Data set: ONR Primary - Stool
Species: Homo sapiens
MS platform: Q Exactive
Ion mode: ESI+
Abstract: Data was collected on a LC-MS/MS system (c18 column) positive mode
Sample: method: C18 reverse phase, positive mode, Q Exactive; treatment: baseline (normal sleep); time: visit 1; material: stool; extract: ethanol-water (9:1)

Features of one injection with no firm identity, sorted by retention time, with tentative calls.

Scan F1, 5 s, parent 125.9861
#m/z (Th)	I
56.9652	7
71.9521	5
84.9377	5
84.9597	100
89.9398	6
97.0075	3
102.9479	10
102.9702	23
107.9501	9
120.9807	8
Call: Reads as inorganic or metal-containing ion. (p = 0.80)

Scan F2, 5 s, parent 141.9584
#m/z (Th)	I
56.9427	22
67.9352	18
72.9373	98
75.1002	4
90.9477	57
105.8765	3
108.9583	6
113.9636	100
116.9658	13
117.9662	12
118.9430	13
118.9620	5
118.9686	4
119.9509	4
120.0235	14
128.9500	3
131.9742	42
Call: Reads as inorganic or metal-containing ion. (p = 0.80)

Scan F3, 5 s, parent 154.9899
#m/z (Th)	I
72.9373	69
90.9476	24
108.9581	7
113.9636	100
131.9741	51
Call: Reads as inorganic or metal-containing ion. (p = 0.80)

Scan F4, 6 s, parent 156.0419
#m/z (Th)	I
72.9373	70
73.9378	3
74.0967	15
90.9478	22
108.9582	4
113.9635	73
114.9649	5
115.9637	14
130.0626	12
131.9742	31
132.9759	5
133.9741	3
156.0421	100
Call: Reads as inorganic or metal-containing ion. This scan alone may not settle the call. (p = 0.78)

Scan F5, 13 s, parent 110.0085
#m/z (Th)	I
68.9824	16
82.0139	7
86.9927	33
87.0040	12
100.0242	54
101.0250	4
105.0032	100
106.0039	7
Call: Reads as magnesium adduct ion (MgC3H4NO2+). (p = 0.96)

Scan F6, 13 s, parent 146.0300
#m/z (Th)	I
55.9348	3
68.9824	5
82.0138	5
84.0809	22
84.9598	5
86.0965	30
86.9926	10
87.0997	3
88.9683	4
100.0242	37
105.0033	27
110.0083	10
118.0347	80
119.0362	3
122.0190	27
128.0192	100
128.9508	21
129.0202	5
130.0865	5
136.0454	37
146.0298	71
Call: Reads as magnesium adduct ion (MgC3H8NO4+). (p = 0.95)

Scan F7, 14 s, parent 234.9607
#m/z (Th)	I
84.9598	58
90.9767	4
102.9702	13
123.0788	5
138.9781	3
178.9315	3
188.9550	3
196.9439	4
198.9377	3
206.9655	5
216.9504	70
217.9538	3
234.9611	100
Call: Reads as inorganic or metal-containing ion. (p = 0.80)

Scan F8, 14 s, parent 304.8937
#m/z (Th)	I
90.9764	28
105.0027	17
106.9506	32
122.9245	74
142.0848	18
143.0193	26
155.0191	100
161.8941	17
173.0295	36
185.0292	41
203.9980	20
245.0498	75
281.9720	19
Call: Reads as inorganic or metal-containing ion. This scan alone may not settle the call. (p = 0.75)

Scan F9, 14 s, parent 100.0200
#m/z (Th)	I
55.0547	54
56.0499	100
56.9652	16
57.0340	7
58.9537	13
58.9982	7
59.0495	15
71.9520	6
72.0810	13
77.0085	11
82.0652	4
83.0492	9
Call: Unassigned.

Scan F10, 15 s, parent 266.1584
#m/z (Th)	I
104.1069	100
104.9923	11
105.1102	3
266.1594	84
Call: Ion formula probably C11H24NO6+. This scan alone may not settle the call. (p = 0.69).
Peak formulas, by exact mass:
104.1069 C5H14NO+
266.1594 C11H24NO6+ precursor
Candidates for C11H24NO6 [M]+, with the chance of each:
C[N+](C)(C)CCOC1OC(CO)C(O)C(O)C1O, p=25%
something else, p=75%

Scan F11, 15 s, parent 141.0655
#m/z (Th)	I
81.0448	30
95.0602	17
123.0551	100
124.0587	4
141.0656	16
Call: Tentatively imidazole propionate, O=C(O)CCc1c[nH]cn1 (C6H8N2O2, [M+H]+). Class: Azoles. (p = 0.53).
Peak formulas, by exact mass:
81.0448 C4H5N2+ (loss of C2H4O2)
95.0602 C5H7N2+ (loss of CH2O2)
123.0551 C6H7N2O+ (loss of H2O)
141.0656 C6H9N2O2+ precursor
Candidates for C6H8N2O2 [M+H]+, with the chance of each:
imidazole propionate, O=C(O)CCc1c[nH]cn1, p=53%
2-(1,2-dihydropyrazin-2-yl)acetic acid, O=C(O)CC1C=NC=CN1, p=5%
something else, p=42%

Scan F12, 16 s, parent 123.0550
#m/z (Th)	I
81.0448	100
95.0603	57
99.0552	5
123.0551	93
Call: [M+H-H2O]+ of C6H8N2O2, probably imidazole propionate, O=C(O)CCc1c[nH]cn1. Class: Azoles. (p = 0.81).
Peak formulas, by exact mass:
81.0448 C4H5N2+ (loss of C2H2O)
95.0603 C5H7N2+ (loss of CO)
123.0551 C6H7N2O+ precursor
Candidates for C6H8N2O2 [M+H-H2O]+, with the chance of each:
imidazole propionate, O=C(O)CCc1c[nH]cn1, p=81%
something else, p=19%

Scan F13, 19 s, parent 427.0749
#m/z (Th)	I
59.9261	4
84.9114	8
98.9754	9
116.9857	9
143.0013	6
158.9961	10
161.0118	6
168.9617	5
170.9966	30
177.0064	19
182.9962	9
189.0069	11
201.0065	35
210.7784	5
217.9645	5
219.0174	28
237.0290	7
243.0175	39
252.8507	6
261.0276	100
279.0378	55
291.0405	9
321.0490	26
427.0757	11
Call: Reads as metal adduct ion. (p = 0.58)

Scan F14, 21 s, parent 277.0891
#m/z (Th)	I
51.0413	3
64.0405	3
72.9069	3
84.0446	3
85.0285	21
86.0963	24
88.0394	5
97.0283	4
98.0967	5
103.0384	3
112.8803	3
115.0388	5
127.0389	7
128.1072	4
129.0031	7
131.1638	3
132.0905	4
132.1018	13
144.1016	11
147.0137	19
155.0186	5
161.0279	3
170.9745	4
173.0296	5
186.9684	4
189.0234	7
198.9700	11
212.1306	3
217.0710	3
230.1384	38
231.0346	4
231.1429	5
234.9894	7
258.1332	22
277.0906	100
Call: Fragments with one fitting formula: 127.0389 C6H7O3+, 115.0388 C5H7O3+, 98.0967 C6H12N+, 97.0283 C5H5O2+, 88.0394 C3H6NO2+, 86.0963 C5H12N+, 85.0285 C4H5O2+, 84.0446 C4H6NO+.

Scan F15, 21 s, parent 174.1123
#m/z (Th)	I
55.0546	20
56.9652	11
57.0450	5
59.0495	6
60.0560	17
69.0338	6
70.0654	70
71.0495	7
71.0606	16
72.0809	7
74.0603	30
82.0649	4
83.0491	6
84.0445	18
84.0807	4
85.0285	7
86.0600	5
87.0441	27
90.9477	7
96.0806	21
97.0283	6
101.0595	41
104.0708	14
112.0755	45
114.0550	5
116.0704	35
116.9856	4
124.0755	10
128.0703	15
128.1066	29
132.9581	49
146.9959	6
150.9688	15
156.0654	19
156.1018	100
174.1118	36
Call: C8H16NO3+; most likely C8H15NO3 as [M+H]+. No structure assigned. (p = 0.76).
Peak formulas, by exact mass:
55.0546 C4H7+
59.0495 C3H7O+
69.0338 C4H5O+
70.0654 C4H8N+
71.0495 C4H7O+
72.0809 C4H10N+
74.0603 C3H8NO+
82.0649 C5H8N+ (loss of C3H8O3)
83.0491 C5H7O+ (loss of C3H9NO2)
84.0445 C4H6NO+ (loss of C4H10O2)
84.0807 C5H10N+ (loss of C3H6O3)
85.0285 C4H5O2+ (loss of C4H11NO)
86.0600 C4H8NO+ (loss of C4H8O2)
87.0441 C4H7O2+ (loss of C4H9NO)
96.0806 C6H10N+ (loss of C2H6O3)
97.0283 C5H5O2+ (loss of C3H11NO)
101.0595 C5H9O2+ (loss of C3H7NO)
104.0708 C4H10NO2+ (loss of C4H6O)
112.0755 C6H10NO+ (loss of C2H6O2)
114.0550 C5H8NO2+ (loss of C3H8O)
116.0704 C5H10NO2+ (loss of C3H6O)
124.0755 C7H10NO+ (loss of CH6O2)
128.0703 C6H10NO2+ (loss of C2H6O)
128.1066 C7H14NO+ (loss of CH2O2)
156.1018 C8H14NO2+ (loss of H2O)
174.1118 C8H16NO3+ precursor
